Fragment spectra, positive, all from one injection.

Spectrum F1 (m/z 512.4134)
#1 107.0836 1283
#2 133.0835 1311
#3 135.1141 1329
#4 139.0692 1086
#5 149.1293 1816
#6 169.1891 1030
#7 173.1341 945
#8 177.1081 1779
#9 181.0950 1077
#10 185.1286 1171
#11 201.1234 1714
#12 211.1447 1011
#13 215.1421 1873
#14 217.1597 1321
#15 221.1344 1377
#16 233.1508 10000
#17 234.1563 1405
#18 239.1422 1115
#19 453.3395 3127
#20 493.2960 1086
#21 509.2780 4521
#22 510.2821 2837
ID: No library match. No formula scored well. Precursor loses C3H9N to 453.3395. tR 6.8 min.

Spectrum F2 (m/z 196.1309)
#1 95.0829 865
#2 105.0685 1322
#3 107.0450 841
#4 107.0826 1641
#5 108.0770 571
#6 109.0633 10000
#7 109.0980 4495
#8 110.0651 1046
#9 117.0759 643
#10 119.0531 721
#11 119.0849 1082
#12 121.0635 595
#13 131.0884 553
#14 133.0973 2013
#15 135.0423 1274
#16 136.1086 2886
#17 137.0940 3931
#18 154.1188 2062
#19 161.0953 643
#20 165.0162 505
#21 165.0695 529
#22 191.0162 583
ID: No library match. No formula scored well. Precursor loses C3H9NO2 to 105.0685. Small ions: 133.0973 C5H13N2O2+, 119.0849 C9H11+. tR 3.0 min.

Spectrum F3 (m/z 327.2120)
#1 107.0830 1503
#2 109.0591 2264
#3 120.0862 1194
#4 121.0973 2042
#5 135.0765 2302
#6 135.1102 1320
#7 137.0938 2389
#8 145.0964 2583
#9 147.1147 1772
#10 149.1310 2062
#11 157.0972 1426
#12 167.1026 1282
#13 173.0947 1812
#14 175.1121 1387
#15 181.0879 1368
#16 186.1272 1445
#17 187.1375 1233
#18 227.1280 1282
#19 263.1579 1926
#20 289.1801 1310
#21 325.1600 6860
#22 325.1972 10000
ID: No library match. No formula scored well. Small ions: 157.0972 C7H13N2O2+, 121.0973 C4H13N2O2+. tR 3.4 min.

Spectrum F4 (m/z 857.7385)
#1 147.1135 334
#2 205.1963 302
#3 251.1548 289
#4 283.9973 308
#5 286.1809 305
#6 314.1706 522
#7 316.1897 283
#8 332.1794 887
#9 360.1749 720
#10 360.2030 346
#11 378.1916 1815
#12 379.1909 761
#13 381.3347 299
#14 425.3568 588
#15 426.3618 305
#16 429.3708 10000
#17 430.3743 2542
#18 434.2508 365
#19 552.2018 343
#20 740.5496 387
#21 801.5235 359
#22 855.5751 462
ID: C58H97O4+; most likely C29H48O2 as [2M+H]+. No structure assigned. Another ion of the same compound would help confirm this. Confidence 0.77. tR 8.6 min.
Annotated peaks: m/z 429.3708 C29H49O2+ | m/z 379.1909 C24H27O4+

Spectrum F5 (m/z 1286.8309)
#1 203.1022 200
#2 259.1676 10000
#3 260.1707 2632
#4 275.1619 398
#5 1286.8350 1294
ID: Ion formula probably C65H112N11O15+. This scan alone may not settle the call. Confidence 0.74. tR 9.0 min.

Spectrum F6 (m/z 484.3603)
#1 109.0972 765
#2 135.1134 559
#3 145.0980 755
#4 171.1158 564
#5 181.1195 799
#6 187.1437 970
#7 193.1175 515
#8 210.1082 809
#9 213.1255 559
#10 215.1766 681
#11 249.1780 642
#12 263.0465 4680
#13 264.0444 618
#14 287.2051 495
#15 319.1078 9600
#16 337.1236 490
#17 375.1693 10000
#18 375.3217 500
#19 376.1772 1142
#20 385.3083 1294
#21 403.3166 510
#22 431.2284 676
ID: Ion formula probably C27H50NO6+. This scan alone may not settle the call. Much of the strong signal is not assigned to this ion. tR 6.8 min.

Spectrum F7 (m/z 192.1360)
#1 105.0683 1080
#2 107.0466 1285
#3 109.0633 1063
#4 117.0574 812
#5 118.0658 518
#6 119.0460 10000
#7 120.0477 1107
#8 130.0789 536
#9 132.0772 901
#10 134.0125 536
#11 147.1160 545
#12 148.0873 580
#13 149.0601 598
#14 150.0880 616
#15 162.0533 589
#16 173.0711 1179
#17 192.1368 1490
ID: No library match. No formula scored well. Small ions: 147.1160 C11H15+, 118.0658 C8H8N+. tR 4.4 min.

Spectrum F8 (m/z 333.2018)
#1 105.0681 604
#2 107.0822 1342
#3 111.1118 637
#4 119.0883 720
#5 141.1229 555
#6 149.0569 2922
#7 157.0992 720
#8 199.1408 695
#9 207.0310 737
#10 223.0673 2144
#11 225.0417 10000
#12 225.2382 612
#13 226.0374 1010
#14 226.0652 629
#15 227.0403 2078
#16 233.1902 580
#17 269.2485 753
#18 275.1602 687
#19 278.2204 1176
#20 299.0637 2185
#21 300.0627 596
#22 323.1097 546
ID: Ion formula probably C18H30NaO4+. Another ion of the same compound would help confirm this. Much of the strong signal is not assigned to this ion. tR 5.7 min.

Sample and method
Organism: Atta texana
MS platform: maXis
Study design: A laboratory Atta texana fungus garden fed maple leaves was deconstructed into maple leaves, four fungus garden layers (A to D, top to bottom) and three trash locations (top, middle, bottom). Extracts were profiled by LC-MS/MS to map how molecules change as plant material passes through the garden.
Run details: material: fungus garden; setting: fungus garden layer B; method: C18 reversed phase LC, maXis Q-TOF, ESI positive; extract: dichloromethane-methanol (2:1)
Data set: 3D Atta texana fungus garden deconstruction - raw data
